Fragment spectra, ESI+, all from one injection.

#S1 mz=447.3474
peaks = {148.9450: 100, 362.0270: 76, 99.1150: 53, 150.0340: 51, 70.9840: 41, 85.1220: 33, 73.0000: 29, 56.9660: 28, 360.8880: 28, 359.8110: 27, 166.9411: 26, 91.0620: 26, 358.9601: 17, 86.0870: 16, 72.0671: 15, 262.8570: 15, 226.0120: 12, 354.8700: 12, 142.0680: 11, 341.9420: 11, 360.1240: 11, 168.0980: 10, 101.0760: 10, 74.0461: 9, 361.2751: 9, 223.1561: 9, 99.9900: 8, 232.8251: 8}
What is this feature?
Composition C28H47O4+; not identified further. This scan alone may not settle the call. Some main peaks are unassigned, so the spectrum may be mixed. RT = 3574 s

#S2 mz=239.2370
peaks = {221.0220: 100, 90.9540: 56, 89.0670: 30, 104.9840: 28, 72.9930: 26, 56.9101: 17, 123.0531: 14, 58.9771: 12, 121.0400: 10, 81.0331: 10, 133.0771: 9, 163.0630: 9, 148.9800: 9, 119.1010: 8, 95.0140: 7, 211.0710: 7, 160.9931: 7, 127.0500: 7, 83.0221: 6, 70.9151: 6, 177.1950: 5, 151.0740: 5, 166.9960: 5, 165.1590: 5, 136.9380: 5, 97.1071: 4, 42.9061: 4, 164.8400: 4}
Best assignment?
Unassigned. RT = 3574 s

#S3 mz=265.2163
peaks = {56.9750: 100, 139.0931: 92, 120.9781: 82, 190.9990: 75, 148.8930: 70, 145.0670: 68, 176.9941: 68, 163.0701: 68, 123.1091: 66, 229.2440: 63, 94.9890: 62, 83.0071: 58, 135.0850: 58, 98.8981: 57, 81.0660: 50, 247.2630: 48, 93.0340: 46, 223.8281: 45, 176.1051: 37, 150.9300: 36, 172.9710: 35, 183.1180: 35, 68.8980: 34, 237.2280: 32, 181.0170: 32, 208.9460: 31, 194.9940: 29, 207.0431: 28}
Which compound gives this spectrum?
Best ion formula, uncertain: C17H29O2+. Some main peaks are unassigned, so the spectrum may be mixed. RT = 3574 s

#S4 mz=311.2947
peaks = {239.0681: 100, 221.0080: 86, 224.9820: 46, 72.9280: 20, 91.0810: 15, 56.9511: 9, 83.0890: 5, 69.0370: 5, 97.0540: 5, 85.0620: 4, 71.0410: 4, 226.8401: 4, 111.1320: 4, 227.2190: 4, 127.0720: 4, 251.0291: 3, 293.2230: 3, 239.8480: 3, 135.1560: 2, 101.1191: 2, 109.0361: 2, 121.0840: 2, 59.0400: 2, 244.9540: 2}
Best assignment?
Best ion formula, uncertain: C20H39O2+. Some main peaks are unassigned, so the spectrum may be mixed. RT = 3575 s

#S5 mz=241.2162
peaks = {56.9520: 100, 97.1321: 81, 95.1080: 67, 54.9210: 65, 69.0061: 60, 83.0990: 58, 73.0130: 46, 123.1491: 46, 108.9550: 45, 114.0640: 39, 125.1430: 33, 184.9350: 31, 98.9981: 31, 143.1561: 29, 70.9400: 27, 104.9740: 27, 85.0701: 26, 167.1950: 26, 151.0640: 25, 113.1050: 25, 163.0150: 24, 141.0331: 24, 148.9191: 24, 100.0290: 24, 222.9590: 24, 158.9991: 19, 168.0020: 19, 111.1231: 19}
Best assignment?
Best ion formula, uncertain: C15H29O2+. Some main peaks are unassigned, so the spectrum may be mixed. RT = 3574 s

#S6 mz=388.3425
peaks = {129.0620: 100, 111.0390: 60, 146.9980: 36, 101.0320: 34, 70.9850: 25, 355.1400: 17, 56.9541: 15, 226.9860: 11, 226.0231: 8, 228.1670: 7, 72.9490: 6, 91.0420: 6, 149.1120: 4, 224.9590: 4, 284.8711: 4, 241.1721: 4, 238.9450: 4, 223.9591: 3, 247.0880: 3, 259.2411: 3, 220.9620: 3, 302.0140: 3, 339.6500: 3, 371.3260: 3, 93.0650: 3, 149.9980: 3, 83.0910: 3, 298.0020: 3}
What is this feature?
Best ion formula, uncertain: C22H46NO4+. Some main peaks are unassigned, so the spectrum may be mixed. RT = 3574 s

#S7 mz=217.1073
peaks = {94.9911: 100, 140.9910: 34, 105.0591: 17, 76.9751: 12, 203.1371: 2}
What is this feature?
Best ion formula, uncertain: C10H17O5+. Another ion of the same compound would help confirm this. Some main peaks are unassigned, so the spectrum may be mixed. RT = 3574 s

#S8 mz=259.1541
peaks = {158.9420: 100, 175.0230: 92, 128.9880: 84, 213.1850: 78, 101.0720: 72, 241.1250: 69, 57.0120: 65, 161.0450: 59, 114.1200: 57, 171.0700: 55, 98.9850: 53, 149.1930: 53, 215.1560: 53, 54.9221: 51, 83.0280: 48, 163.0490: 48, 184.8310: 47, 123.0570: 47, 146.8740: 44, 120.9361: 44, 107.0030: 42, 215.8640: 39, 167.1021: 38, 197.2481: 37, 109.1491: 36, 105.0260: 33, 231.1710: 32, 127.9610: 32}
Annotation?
Unknown. RT = 3575 s

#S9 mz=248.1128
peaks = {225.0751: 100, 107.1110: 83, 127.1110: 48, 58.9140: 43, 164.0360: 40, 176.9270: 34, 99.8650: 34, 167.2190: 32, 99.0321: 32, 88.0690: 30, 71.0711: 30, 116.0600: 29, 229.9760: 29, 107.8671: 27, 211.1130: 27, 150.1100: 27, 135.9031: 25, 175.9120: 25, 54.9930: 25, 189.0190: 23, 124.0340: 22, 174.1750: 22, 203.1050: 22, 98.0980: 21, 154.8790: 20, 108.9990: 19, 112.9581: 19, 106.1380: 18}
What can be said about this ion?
Best ion formula, uncertain: C10H18NO6+. RT = 3574 s

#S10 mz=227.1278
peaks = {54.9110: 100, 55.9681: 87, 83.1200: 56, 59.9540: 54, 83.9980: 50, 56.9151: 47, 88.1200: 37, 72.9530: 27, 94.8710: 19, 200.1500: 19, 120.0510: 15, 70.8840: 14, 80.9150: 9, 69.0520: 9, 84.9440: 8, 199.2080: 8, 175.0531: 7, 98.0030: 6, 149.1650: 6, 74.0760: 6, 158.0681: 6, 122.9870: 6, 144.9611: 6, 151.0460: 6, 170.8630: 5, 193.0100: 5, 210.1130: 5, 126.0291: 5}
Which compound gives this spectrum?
Composition C12H19O4+; not identified further. This scan alone may not settle the call. Some main peaks are unassigned, so the spectrum may be mixed. RT = 3574 s

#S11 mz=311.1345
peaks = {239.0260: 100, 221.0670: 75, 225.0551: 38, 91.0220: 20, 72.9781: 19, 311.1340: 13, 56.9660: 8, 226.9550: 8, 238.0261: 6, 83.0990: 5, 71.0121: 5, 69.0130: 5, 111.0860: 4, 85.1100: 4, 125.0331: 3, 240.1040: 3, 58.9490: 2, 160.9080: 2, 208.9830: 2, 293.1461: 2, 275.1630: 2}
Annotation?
Reads as siloxane background ion. This scan alone may not settle the call. Confidence 0.93. RT = 3575 s

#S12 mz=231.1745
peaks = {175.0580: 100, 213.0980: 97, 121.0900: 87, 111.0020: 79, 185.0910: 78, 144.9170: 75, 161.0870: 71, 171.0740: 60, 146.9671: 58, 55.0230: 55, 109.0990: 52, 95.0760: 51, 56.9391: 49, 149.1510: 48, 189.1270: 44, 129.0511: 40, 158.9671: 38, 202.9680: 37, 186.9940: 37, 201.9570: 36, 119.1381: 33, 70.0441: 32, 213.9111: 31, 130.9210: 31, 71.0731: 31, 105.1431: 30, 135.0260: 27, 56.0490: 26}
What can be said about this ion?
Precursor loses C3H6 to 189.1270. RT = 3575 s

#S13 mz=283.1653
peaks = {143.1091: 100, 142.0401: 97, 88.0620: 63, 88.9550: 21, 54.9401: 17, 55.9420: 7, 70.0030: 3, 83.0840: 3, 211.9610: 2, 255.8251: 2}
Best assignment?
Best ion formula, uncertain: C14H23N2O4+. This scan alone may not settle the call. Confidence 0.78. RT = 3574 s.
Chance of each structure for C7H11NO2 [2M+H]+: 1-morpholin-4-ylprop-2-en-1-one, C=CC(=O)N1CCOCC1, p=0.30; other, p=0.70

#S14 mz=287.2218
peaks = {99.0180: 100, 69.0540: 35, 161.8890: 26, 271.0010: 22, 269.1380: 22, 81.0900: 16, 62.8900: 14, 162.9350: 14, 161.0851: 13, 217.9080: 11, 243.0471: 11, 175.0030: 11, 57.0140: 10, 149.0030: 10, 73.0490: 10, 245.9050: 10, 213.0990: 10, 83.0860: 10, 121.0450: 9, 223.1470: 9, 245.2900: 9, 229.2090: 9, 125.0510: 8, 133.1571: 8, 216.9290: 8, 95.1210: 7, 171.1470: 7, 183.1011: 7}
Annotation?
Best ion formula, uncertain: C16H31O4+. Some main peaks are unassigned, so the spectrum may be mixed. RT = 3574 s

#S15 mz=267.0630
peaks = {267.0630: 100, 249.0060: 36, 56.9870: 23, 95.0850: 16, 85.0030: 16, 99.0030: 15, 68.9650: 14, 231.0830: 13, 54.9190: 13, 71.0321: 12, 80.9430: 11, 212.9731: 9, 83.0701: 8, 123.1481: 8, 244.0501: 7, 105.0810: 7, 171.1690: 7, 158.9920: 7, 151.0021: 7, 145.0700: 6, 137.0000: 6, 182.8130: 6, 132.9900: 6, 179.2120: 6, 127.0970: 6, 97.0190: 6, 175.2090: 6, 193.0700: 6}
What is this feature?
Unassigned. RT = 3574 s

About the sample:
Organism or sample type: Homo sapiens
Acquired on: Orbitrap Eclipse
Study design: Lipidomics of NIST SRM 1950 reference plasma was used to test a capillary LC/nanoelectrospray method on an Orbitrap Tribrid instrument. MS/MS acquisition in the Orbitrap analyzer was compared with acquisition in the quadrupole linear ion trap (QLT), each in triplicate.
Material: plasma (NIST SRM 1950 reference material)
Method: MS/MS in quadrupole linear ion trap
Project: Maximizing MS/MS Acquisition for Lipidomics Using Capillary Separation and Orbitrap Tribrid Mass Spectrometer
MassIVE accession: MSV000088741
